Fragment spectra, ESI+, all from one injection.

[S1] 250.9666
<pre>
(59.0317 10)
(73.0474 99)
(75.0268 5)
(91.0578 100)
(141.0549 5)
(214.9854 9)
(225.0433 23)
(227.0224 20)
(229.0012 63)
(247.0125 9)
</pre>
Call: Reads as metal adduct ion. Confidence 0.92. RT 12 s.

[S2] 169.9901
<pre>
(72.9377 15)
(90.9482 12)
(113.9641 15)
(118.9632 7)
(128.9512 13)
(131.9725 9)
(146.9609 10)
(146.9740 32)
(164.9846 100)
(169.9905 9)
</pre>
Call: Reads as inorganic or metal-containing ion. Confidence 0.80. RT 18 s.

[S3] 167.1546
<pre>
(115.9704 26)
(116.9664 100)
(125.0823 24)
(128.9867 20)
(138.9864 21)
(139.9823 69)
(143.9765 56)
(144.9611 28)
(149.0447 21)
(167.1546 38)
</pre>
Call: Unassigned. RT 19 s.

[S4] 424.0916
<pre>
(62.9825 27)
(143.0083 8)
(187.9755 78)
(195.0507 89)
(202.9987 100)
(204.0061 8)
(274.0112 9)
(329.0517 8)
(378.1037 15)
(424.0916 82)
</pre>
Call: Ranked ion formulas (unconfirmed): C19H23ClN3O2S2+, score 0.58. If right, neutral C19H22ClN3O2S2, [M+H]+. Assuming C19H23ClN3O2S2+: main product ions: 378.1037 C18H21ClN3O2S+, 329.0517 C17H14ClN2OS+, 274.0112 C12H8N3OS2+, 202.9987 C11H7S2+, 195.0507 C7H15O2S2+. RT 177 s.

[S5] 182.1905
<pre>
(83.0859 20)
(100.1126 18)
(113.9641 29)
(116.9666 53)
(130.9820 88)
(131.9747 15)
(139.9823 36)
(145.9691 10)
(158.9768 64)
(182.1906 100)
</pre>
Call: Ion formula probably C12H24N+. Some main peaks are unassigned, so the spectrum may be mixed. RT 194 s.

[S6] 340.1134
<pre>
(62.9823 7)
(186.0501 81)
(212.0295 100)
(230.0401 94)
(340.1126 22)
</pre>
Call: Ranked ion formulas (unconfirmed): C10H24NNaO8P+, score 0.68; C16H23NO3PS+, score 0.11. If right, neutral C10H24NO8P, [M+Na]+. RT 197 s.

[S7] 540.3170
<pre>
(87.0448 11) "C4H7O2+"
(88.0762 45) "C4H10NO+"
(98.0968 19) "C6H12N+"
(114.0916 9) "C6H12NO+"
(115.0995 10)
(116.0711 15) "C5H10NO2+"
(132.1024 10) "C6H14NO2+"
(156.1022 16) "C8H14NO2+"
(174.1126 100) "C8H16NO3+"
(217.1354 18)
</pre>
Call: Ion C28H46NO9+, likely [M+H]+ of C28H45NO9; structure open. Likely class: Organooxygen compounds. Confidence 0.85. RT 233 s.
Structure candidates for C28H45NO9 [M+H]+, most likely first: COC1C=CC(=O)OC(C)CC=CC=CC(O)C(C)CC(CC=O)C1OC1OC(C)C(O)C(N(C)C)C1O: 0.16; other: 0.84

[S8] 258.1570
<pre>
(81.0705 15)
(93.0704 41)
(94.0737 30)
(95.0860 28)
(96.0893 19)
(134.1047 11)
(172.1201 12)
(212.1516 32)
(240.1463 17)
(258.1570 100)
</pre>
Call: Ion formula C17H21O2+; adduct and structure open. What was isolated is the M+1 isotope of that ion. RT 340 s.

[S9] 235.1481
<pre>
(57.0705 23) "C4H9+"
(94.0656 43)
(107.0856 22) "C8H11+"
(141.0702 19) "C11H9+"
(178.0773 31) "C14H10+•"
(179.0856 46) "C14H11+"
(192.0931 21) "C15H12+•"
(193.1012 100) "C15H13+"
(207.1173 31) "C16H15+"
(235.1498 80) "precursor"
</pre>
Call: Ion formula probably C18H19+. Confidence 0.86. RT 398 s.

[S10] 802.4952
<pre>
(71.0860 8) "C5H11+"
(81.0701 6) "C6H9+"
(83.0497 26) "C5H7O+"
(88.0761 7) "C4H10NO+"
(98.0966 9) "C6H12N+"
(99.0804 13) "C6H11O+"
(109.0651 100) "C7H9O+"
(110.0685 6)
(174.1127 41) "C8H16NO3+"
(243.1590 12) "C13H23O4+"
</pre>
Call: Ion formula probably C41H72NO14+. Likely class: Fatty Acyls. Confidence 0.83. RT 401 s.

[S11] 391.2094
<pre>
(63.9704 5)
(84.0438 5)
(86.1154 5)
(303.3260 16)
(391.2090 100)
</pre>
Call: Ion formula probably C20H32NaO6+. RT 435 s.

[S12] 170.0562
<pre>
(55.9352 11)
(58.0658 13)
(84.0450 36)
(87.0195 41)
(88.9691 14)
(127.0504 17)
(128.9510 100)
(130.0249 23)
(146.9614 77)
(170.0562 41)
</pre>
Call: Ion formula probably C6H8N3O3+. RT 550 s.

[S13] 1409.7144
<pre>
(114.0552 64) "C5H8NO2+"
(116.0709 15) "C5H10NO2+"
(121.0650 100) "C8H9O+"
(183.1130 26) "C9H15N2O2+"
(252.1342 64) "C12H18N3O3+"
(268.1342 21) "C17H18NO2+"
(280.1292 23) "C13H18N3O4+"
(369.2137 42) "C17H29N4O5+"
(420.2245 43)
(438.2349 68)
</pre>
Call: [2M+H]+ of C37H48N6O8; a weak lead is Antibiotic A-54556B, CC=CC=CC=CC(=O)NC(Cc1ccccc1)C(=O)NC1COC(=O)C2CCCN2C(=O)C(C)NC(=O)C(C)N(C)C(=O)C2CCCN2C1=O or something close to it. Likely class: Peptidomimetics. This ion alone may not settle the call. Confidence 0.57. RT 561 s.

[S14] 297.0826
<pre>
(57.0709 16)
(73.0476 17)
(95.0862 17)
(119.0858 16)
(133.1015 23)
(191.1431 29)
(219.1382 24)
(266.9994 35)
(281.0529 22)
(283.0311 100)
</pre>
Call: Unassigned. RT 573 s.

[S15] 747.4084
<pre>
(58.0659 21) "C3H8N+"
(86.0605 19) "C4H8NO+"
(91.0547 35) "C7H7+"
(114.0553 55) "C5H8NO2+"
(119.0858 42) "C9H11+"
(147.0805 100) "C10H11O+"
(252.1347 30) "C12H18N3O3+"
(270.1456 36) "C12H20N3O4+"
(436.2555 33) "C21H34N5O5+"
(454.2670 30) "C21H36N5O6+"
</pre>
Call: Ion C40H55N6O8+, likely [M+H]+ of C40H54N6O8; structure open. Confidence 0.77. RT 579 s.

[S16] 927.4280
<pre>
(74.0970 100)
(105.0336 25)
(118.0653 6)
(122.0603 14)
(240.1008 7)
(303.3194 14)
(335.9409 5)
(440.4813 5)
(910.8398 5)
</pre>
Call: Small ions: 122.0603 C7H8NO+, 118.0653 C8H8N+, 74.0970 C4H12N+. RT 585 s.

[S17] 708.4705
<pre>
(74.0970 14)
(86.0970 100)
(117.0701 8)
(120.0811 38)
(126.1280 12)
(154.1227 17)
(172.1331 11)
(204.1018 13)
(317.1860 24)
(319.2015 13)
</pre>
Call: Small ions: 172.1331 C9H18NO2+, 154.1227 C9H16NO+, 126.1280 C8H16N+, 120.0811 C8H10N+, 117.0701 C9H9+, 86.0970 C5H12N+. Often a marker: 120.0811 (phenylalanine immonium), 86.0970 (leucine or isoleucine immonium); isomers are possible. RT 587 s.

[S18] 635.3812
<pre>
(60.0451 12) "C2H6NO+"
(86.0970 100) "C5H12N+"
(117.0700 12) "C9H9+"
(120.0811 39) "C8H10N+"
(126.1279 15) "C8H16N+"
(154.1228 16) "C9H16NO+"
(172.1331 7) "C9H18NO2+"
(204.1024 10) "C12H14NO2+"
(317.1854 9)
(319.2014 5) "C18H27N2O3+"
</pre>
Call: [M+H]+ of C36H50N4O6; a weak lead is CC(=O)NC(CCc1ccccc1)C(=O)NC(CC(C)C)C(=O)NC(Cc1ccccc1)C(=O)NC(CC(C)C)C(=O)C1(C)CO1 or something close to it. This ion alone may not settle the call. Confidence 0.59. RT 588 s.

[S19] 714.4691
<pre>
(72.0451 6) "C3H6NO+"
(74.0971 7) "C4H12N+"
(107.0496 6) "C7H7O+ hydroxybenzyl"
(141.0660 15) "C6H9N2O2+"
(159.0766 100) "C6H11N2O3+"
(307.1289 68) "C15H19N2O5+"
(325.1394 9) "C15H21N2O6+"
(363.1904 6)
(455.1805 9)
(473.1915 27) "C24H29N2O8+"
</pre>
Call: Likely Antioxidant 697, CC(C)(C)c1cc(CCC(=O)OCCNC(=O)C(=O)NCCOC(=O)CCc2cc(C(C)(C)C)c(O)c(C(C)(C)C)c2)cc(C(C)(C)C)c1O (C40H60N2O8, [M+NH4]+). Confidence 0.84. RT 645 s.
Structure candidates for C40H60N2O8 [M+NH4]+, most likely first: Antioxidant 697, CC(C)(C)c1cc(CCC(=O)OCCNC(=O)C(=O)NCCOC(=O)CCc2cc(C(C)(C)C)c(O)c(C(C)(C)C)c2)cc(C(C)(C)C)c1O: 0.84; other: 0.16

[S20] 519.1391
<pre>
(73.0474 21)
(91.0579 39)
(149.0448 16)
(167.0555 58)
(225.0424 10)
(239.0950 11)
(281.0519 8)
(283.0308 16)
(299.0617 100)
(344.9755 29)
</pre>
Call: Reads as siloxane background ion. Confidence 0.95. RT 653 s.

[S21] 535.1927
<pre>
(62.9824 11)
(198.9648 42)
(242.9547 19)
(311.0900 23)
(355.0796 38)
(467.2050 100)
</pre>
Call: Ranked ion formulas (unconfirmed): C25H36KO10+, score 0.14. RT 811 s.

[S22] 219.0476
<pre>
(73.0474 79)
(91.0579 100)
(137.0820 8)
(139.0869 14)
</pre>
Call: No confident match or formula. RT 855 s.

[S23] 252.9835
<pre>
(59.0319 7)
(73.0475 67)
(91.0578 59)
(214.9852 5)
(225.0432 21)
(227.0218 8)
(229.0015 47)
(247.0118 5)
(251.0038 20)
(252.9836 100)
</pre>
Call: Reads as metal adduct ion. Confidence 0.91. RT 959 s.

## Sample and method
Instrument: Q Exactive HF
Study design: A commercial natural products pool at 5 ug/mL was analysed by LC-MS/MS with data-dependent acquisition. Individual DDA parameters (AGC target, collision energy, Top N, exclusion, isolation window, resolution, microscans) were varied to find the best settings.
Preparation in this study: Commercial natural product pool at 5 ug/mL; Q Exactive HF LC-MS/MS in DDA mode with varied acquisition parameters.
Dose: 5 ug/mL
Method: DDA, apex trigger off
Material: commercial natural products pool
Project: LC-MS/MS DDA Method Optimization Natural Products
Tags: Natural compounds, Parameters, DDA
